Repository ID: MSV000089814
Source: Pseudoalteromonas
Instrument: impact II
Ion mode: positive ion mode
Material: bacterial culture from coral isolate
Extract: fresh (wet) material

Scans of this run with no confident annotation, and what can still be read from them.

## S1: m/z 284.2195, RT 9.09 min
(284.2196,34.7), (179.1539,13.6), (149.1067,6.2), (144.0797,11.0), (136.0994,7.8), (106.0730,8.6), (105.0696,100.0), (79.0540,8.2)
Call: Composition C19H27N2+; not identified further. The selected precursor is its M+1 isotope peak.

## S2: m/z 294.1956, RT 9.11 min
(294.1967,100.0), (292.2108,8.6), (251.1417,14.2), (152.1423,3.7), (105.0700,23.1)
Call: Ion C19H24N3+, likely [M+H]+ of C19H23N3; structure open.
Annotated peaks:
294.1967: C19H24N3+ precursor
251.1417: C16H17N3+•
152.1423: C10H18N+
105.0700: C8H9+

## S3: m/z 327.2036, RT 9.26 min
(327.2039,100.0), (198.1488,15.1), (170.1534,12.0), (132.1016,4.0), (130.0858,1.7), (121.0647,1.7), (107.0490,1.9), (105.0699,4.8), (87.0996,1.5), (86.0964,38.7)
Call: Ion C18H28N2NaO2+, likely [M+Na]+ of C18H28N2O2; structure open. Likely class: Carboxylic acids and derivatives. This ion alone may not settle the call.
Annotated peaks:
327.2039: C18H28N2NaO2+ precursor
198.1488: C11H20NO2+
170.1534: C10H20NO+
132.1016: C6H14NO2+
130.0858: C6H12NO2+
121.0647: C8H9O+
107.0490: C7H7O+
105.0699: C8H9+
86.0964: C5H12N+

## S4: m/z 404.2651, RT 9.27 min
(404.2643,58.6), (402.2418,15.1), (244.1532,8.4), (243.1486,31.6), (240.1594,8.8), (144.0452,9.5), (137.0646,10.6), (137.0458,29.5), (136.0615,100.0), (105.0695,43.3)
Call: Ion C21H34N5O3+, likely [M+H]+ of C21H33N5O3; structure open. Likely class: Imidazopyrimidines. This scan alone may not settle the call.
Candidates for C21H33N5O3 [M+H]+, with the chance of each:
O=C(O)CCCCCCCCCCCCCCC(=O)Nc1ncnc2nc[nH]c12 (in silico), p=0.18
something else, p=0.82
Annotated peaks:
404.2643: C21H34N5O3+ precursor
243.1486: C15H19N2O+
240.1594: C13H22NO3+
137.0458: C5H5N4O+
136.0615: C5H6N5+
105.0695: C8H9+

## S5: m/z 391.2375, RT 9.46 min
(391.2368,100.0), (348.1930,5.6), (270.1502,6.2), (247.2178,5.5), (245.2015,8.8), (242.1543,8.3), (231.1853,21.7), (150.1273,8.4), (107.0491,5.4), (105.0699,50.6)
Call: Formula candidates: C25H31N2O2+ (76% of fragment height). The first would be C25H30N2O2 as [M+H]+. If C25H31N2O2+: assigned ions: 245.2015 C16H25N2+, 242.1543 C16H20NO+, 231.1853 C15H23N2+, 150.1273 C10H16N+, 107.0491 C7H7O+, 105.0699 C8H9+.

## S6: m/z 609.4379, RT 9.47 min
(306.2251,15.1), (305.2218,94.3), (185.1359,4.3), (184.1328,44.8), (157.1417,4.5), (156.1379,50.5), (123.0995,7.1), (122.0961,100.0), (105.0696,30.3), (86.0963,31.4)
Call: The ion at 305.2218 would be the monomer if this is a proton-bound dimer. Low-mass fragments fit 122.0961 C8H12N+, 105.0696 C8H9+, 86.0963 C5H12N+. Possible markers: 86.0963 (leucine or isoleucine immonium).

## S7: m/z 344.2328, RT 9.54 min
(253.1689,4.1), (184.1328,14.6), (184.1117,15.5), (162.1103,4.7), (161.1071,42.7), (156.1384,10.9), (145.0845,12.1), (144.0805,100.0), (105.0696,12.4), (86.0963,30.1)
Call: Ion C20H30N3O2+, likely [M+H]+ of C20H29N3O2; structure open. Likely class: Indoles and derivatives.
Annotated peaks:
253.1689: C17H21N2+ loss of C3H9NO2
184.1328: C10H18NO2+
184.1117: C13H14N+
161.1071: C10H13N2+
156.1384: C9H18NO+
144.0805: C10H10N+
105.0696: C8H9+
86.0963: C5H12N+

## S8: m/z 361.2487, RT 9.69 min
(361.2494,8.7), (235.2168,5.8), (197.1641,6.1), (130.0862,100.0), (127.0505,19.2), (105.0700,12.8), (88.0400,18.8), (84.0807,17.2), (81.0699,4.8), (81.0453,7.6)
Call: Best ion formula, uncertain: C21H33N2O3+.
Annotated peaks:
361.2494: C21H33N2O3+ precursor
235.2168: C15H27N2+
197.1641: C11H21N2O+
130.0862: C6H12NO2+
127.0505: C5H7N2O2+
105.0700: C8H9+
88.0400: C3H6NO2+
84.0807: C5H10N+
81.0699: C6H9+
81.0453: C4H5N2+

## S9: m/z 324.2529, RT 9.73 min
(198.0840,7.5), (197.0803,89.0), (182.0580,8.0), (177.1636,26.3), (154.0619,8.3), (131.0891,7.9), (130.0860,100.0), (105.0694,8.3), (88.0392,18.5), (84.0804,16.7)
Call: Best ion formula, uncertain: C19H34NO3+.
Annotated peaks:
177.1636: C13H21+
130.0860: C6H12NO2+
105.0694: C8H9+
88.0392: C3H6NO2+
84.0804: C5H10N+

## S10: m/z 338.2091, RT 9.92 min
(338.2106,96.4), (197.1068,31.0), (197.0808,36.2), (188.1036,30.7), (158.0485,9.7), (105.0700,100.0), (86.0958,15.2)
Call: Low-mass fragments fit 105.0700 C8H9+, 86.0958 C5H12N+. Possible markers: 86.0958 (leucine or isoleucine immonium).

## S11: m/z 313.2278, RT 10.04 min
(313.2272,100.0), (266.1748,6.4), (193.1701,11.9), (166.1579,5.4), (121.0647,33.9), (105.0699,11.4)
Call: Best ion formula, uncertain: C20H29N2O+.
Annotated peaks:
313.2272: C20H29N2O+ precursor
193.1701: C12H21N2+
166.1579: C11H20N+
121.0647: C8H9O+
105.0699: C8H9+

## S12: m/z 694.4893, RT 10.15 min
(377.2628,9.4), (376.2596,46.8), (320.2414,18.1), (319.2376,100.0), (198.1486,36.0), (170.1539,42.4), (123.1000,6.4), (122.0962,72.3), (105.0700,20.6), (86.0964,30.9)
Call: Low-mass fragments fit 170.1539 C10H20NO+, 122.0962 C8H12N+, 105.0700 C8H9+, 86.0964 C5H12N+. Possible markers: 86.0964 (leucine or isoleucine immonium).

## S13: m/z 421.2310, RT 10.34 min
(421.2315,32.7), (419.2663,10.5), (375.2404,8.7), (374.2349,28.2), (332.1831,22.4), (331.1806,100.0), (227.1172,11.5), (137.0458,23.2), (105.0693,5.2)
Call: Low-mass fragments fit 137.0458 C5H5N4O+, 105.0693 C8H9+.

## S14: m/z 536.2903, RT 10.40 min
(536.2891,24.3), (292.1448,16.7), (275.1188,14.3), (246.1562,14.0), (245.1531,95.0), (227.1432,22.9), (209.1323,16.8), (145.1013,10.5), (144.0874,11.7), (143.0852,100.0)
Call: Low-mass fragments fit 145.1013 C11H13+, 143.0852 C11H11+.

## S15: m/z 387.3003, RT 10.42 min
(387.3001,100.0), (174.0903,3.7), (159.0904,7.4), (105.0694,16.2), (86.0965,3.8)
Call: Best ion formula, uncertain: C24H39N2O2+.
Annotated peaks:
387.3001: C24H39N2O2+ precursor
174.0903: C11H12NO+
105.0694: C8H9+
86.0965: C5H12N+
